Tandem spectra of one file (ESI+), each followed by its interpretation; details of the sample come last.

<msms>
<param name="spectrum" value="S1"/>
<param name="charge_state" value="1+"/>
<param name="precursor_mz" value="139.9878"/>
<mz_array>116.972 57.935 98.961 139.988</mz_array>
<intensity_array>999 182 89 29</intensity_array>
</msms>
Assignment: Likely inorganic or metal-containing ion. (p = 0.80). RT = 10.6 min

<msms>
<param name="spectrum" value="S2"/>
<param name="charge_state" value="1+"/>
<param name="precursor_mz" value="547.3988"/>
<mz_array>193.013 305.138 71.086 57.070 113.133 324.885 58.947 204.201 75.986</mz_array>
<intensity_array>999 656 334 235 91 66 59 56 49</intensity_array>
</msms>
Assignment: Likely formula C33H54O6 ([M+H]+, ion C33H55O6+). (p = 0.99). RT = 10.2 min.
Possible structures for C33H54O6 [M+H]+ (probability): Tris(2-ethylhexyl)trimellitate, CCCCC(CC)COC(=O)c1ccc(C(=O)OCC(CC)CCCC)c(C(=O)OCC(CC)CCCC)c1: 0.30; tris(6-methylheptyl) benzene-1,2,4-tricarboxylate, CC(C)CCCCCOC(=O)c1ccc(C(=O)OCCCCCC(C)C)c(C(=O)OCCCCCC(C)C)c1: 0.12; trioctyl benzene-1,2,4-tricarboxylate, CCCCCCCCOC(=O)c1ccc(C(=O)OCCCCCCCC)c(C(=O)OCCCCCCCC)c1: 0.11; tris(2-ethylhexyl) benzene-1,2,3-tricarboxylate, CCCCC(CC)COC(=O)c1cccc(C(=O)OCC(CC)CCCC)c1C(=O)OCC(CC)CCCC: 0.04; tris(6-methylheptyl) benzene-1,2,3-tricarboxylate, CC(C)CCCCCOC(=O)c1cccc(C(=O)OCCCCCC(C)C)c1C(=O)OCCCCCC(C)C: 0.04; other: 0.39
Peak formulas, by exact mass: 57.070 = C4H9+; 71.086 = C5H11+; 113.133 = C8H17+; 193.013 = C9H5O5+; 305.138 = C17H21O5+

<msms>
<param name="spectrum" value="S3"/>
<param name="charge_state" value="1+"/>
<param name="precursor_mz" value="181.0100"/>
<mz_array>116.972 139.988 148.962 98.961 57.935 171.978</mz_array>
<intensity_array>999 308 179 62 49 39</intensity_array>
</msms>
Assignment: Likely inorganic or metal-containing ion. (p = 0.80). RT = 11.3 min

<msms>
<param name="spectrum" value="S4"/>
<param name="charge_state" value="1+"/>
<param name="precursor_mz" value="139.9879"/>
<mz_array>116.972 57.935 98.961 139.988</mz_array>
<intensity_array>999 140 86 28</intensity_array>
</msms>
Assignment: Likely inorganic or metal-containing ion. (p = 0.80). RT = 11.1 min

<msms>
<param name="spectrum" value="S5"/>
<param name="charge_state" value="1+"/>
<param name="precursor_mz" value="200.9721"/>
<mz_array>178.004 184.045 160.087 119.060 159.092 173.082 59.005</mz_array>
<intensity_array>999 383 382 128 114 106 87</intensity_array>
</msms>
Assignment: Likely inorganic or metal-containing ion. A better scan would help confirm this. (p = 0.78). RT = 11.8 min

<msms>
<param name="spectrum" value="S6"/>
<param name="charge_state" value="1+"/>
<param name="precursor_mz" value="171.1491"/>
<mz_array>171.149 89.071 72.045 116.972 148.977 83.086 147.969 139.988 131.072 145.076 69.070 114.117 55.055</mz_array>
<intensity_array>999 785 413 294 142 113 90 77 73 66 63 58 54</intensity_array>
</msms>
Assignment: Tentatively 3-Cyclohexyl-1,1-dimethylurea, CN(C)C(=O)NC1CCCCC1 (C9H18N2O, [M+H]+). (p = 0.57). RT = 11.8 min.
Possible structures for C9H18N2O [M+H]+ (probability): 3-Cyclohexyl-1,1-dimethylurea, CN(C)C(=O)NC1CCCCC1: 0.57; other: 0.43
Peak formulas, by exact mass: 55.055 = C4H7+; 69.070 = C5H9+; 72.045 = C3H6NO+ (loss of C6H13N); 83.086 = C6H11+ (loss of C3H8N2O); 89.071 = C3H9N2O+ (loss of C6H10); 171.149 = precursor

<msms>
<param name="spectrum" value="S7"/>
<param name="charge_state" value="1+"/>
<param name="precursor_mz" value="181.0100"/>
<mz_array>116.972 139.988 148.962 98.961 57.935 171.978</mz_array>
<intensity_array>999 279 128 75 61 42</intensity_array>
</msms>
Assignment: Likely inorganic or metal-containing ion. (p = 0.80). RT = 9.8 min

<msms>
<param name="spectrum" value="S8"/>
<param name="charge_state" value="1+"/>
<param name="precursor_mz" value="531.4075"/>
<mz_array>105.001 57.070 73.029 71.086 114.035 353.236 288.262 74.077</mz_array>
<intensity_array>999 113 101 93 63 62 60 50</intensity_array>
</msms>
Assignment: [M+H]+ of C30H58O5S; probably CCCCCCCCCCCCOC(=O)CCSCCC(=O)OCCCCCCC(O)CCCCC or a near isomer. Class: Carboxylic acids and derivatives. (p = 0.82). RT = 9.7 min.
Possible structures for C30H58O5S [M+H]+ (probability): Didodecyl 3,3'-sulphinylbispropionate, CCCCCCCCCCCCOC(=O)CC[S+]([O-])CCC(=O)OCCCCCCCCCCCC: 0.30; CCCCCCCCCCCCOC(=O)CCSCCC(=O)OCCCCCCC(O)CCCCC: 0.05; CCCCCCCCCCCCOC(=O)CCSCC(O)C(=O)OCCCCCCCCCCCC: 0.04; CC(C)CCCCCCCCCOC(=O)CC[S+]([O-])CCC(=O)OCCCCCCCCCC(C)C (in silico): 0.03; CCCCCCCCCCCCOC(=O)CCSCCC(=O)OCCCCCCCCCCCCO (in silico): 0.03; other: 0.55
Peak formulas, by exact mass: 57.070 = C4H9+; 71.086 = C5H11+; 73.029 = C3H5O2+; 105.001 = C3H5O2S+; 353.236 = C17H37O5S+

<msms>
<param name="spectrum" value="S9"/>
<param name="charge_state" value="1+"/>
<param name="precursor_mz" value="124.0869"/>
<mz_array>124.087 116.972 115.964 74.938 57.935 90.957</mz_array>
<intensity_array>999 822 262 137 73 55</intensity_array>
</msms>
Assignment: Ion formula probably C6H10N3+. Much of the strong signal is not assigned to this ion. RT = 9.8 min

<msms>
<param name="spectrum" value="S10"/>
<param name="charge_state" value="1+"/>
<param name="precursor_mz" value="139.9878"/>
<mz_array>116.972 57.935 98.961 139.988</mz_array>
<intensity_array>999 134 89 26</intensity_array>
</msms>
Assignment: Likely inorganic or metal-containing ion. (p = 0.80). RT = 10.1 min

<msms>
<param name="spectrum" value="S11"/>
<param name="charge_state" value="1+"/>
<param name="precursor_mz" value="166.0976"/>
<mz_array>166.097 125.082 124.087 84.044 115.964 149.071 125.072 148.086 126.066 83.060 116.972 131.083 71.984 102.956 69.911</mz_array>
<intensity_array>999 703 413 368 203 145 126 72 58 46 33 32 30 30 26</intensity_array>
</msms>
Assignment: Composition C8H12N3O+; not identified further. (p = 1.00). RT = 11.7 min.
Peak formulas, by exact mass: 83.060 = C4H7N2+ (loss of C4H5NO); 84.044 = C4H6NO+ (loss of C4H6N2); 124.087 = C6H10N3+ (loss of C2H2O); 125.072 = C6H9N2O+ (loss of C2H3N); 126.066 = C5H8N3O+ (loss of C3H4); 148.086 = C8H10N3+ (loss of H2O); 149.071 = C8H9N2O+ (loss of NH3); 166.097 = precursor

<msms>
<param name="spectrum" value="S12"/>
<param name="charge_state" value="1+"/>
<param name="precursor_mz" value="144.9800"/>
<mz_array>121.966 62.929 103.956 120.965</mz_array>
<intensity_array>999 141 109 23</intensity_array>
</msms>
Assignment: Likely inorganic or metal-containing ion. A better scan would help confirm this. (p = 0.78). RT = 10.0 min

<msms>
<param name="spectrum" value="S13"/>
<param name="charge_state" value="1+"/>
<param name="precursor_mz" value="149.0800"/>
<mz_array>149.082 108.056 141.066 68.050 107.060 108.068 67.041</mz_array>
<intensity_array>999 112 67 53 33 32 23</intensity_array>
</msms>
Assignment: Small ions: 68.050 C4H6N+. RT = 11.7 min

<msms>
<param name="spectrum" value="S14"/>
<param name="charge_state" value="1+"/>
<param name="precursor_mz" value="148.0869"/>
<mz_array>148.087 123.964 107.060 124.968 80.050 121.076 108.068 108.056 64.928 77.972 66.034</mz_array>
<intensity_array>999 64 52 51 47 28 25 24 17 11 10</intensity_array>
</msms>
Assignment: Ion formula probably C8H10N3+. (p = 0.85). RT = 11.7 min.
Peak formulas, by exact mass: 66.034 = C4H4N+ (loss of C4H6N2); 80.050 = C5H6N+ (loss of C3H4N2); 107.060 = C6H7N2+ (loss of C2H3N); 108.056 = C5H6N3+ (loss of C3H4); 108.068 = C6H8N2+•; 121.076 = C7H9N2+ (loss of HCN); 148.087 = precursor

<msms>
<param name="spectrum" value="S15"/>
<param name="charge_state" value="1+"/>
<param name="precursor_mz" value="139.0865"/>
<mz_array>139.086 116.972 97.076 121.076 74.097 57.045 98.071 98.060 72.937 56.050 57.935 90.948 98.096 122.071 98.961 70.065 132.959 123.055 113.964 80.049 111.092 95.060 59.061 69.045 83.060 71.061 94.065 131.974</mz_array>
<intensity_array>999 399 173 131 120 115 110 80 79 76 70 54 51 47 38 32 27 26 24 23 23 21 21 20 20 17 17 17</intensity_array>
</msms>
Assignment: Ion formula probably C7H11N2O+. A better scan would help confirm this. RT = 11.8 min

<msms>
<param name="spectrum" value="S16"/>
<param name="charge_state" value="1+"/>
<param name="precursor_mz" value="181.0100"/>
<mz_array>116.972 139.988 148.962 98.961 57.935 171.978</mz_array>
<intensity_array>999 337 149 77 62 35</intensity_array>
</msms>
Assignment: Likely inorganic or metal-containing ion. (p = 0.80). RT = 10.8 min

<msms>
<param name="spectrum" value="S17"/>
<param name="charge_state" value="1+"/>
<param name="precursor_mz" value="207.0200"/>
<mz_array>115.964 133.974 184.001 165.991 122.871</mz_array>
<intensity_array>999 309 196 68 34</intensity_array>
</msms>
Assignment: Likely inorganic or metal-containing ion. A better scan would help confirm this. (p = 0.78). RT = 10.1 min

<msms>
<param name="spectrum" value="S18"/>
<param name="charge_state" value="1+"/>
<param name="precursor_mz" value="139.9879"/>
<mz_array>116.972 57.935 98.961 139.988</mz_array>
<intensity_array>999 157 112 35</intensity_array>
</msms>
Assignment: Likely inorganic or metal-containing ion. (p = 0.80). RT = 11.7 min

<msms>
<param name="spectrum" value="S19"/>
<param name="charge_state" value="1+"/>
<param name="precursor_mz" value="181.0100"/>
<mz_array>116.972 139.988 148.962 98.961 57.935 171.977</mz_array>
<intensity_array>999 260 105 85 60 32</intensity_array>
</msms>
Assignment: Likely inorganic or metal-containing ion. (p = 0.80). RT = 10.3 min

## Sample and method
Sample origin: Mus musculus
MS platform: Q Exactive
This injection: strain: C57BL/6N; setting: normal light:dark cycle; method: C18 reverse phase, positive mode, Q Exactive; social defeat: no (home cage control); latitude and longitude as deposited: 40.10 N, 107.25 W; material: blood plasma; treatment: heat-killed Mycobacterium vaccae immunization; time: day 64
Study: ONR Primary - plasma
